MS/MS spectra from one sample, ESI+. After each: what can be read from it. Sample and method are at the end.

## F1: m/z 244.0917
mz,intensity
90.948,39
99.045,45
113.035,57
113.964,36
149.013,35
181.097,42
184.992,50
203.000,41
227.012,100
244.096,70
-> Low-mass fragments fit 113.035 C4H5N2O2+, 99.045 C5H7O2+. RT 0.5 min.

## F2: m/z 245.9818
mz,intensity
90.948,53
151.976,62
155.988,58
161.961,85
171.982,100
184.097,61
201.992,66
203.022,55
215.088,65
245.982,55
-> Likely iron adduct ion: FeC8H6N4O2+. Confidence 0.80. RT 0.8 min.

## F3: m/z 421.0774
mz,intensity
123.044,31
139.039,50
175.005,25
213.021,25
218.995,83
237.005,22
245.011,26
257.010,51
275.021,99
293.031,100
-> Mass differences fit C6H10O4 to 275.021. Low-mass fragments fit 123.044 C7H7O2+. RT 0.9 min.

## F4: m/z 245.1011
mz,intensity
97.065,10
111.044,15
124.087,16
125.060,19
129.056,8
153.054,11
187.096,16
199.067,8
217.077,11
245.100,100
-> Low-mass fragments fit 111.044 C6H7O2+, 97.065 C6H9O+. RT 1.2 min.

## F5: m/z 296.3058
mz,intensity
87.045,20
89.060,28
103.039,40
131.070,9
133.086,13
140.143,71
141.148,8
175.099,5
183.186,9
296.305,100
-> Ion formula C18H38N3+; adduct and structure open. RT 1.5 min.

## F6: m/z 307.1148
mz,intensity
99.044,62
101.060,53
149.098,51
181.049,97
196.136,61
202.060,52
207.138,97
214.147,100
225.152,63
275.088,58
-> Mass differences fit CH4O to 275.088. Low-mass fragments fit 101.060 C5H9O2+, 99.044 C5H7O2+. RT 2.1 min.

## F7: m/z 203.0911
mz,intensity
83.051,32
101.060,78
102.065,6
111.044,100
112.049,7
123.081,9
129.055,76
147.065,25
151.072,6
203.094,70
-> Ranked ion formulas (unconfirmed): C9H15O5+, score 0.89. If right, neutral C9H14O5, [M+H]+. If C9H15O5+: main product ions: 147.065 C6H11O4+, 129.055 C6H9O3+, 123.081 C8H11O+, 111.044 C6H7O2+, 101.060 C5H9O2+. RT 2.6 min.

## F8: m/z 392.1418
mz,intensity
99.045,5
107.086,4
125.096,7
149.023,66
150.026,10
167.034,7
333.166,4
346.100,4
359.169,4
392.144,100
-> Low-mass fragments fit 107.086 C8H11+, 99.045 C5H7O2+. RT 3.3 min.

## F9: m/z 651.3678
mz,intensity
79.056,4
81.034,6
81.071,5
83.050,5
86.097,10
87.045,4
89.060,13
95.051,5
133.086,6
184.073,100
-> Low-mass fragments fit 89.060 C4H9O2+, 86.097 C5H12N+, 81.034 C5H5O+. RT 3.5 min.

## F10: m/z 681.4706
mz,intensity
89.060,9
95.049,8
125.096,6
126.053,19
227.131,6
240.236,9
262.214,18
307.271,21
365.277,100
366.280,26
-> Low-mass fragments fit 95.049 C6H7O+, 89.060 C4H9O2+. RT 4.3 min.

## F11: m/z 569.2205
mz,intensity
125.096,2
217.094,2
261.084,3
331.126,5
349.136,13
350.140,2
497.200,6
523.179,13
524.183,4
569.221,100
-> Mass differences fit C2H6O to 523.179. RT 4.7 min.

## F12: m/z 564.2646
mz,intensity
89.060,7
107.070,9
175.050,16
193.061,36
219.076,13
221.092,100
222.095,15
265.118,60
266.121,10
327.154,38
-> Low-mass fragments fit 107.070 C4H11O3+, 89.060 C4H9O2+. RT 4.7 min.

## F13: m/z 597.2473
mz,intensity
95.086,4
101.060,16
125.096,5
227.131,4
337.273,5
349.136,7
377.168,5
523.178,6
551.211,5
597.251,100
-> Low-mass fragments fit 101.060 C5H9O2+, 95.086 C7H11+. RT 5.1 min.

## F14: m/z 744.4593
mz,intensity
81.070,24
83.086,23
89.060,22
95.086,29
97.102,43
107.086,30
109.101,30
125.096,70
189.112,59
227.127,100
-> Low-mass fragments fit 109.101 C8H13+, 107.086 C8H11+, 97.102 C7H13+, 95.086 C7H11+, 89.060 C4H9O2+, 83.086 C6H11+, 81.070 C6H9+. Commonly read as 89.060 (polyethylene glycol unit), though other structures fit. RT 5.2 min.

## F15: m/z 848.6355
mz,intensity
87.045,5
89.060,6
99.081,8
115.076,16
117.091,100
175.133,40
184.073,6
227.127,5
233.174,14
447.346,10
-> Low-mass fragments fit 117.091 C6H13O2+, 115.076 C6H11O2+, 99.081 C6H11O+, 89.060 C4H9O2+, 87.045 C4H7O2+. RT 5.2 min.

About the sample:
Listed for the study as a whole: Homo sapiens, environmental samples
MS platform: Orbitrap (Q-Exactive)
Preparation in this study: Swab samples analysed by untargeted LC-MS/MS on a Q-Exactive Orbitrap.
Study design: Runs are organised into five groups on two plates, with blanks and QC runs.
Material: swab
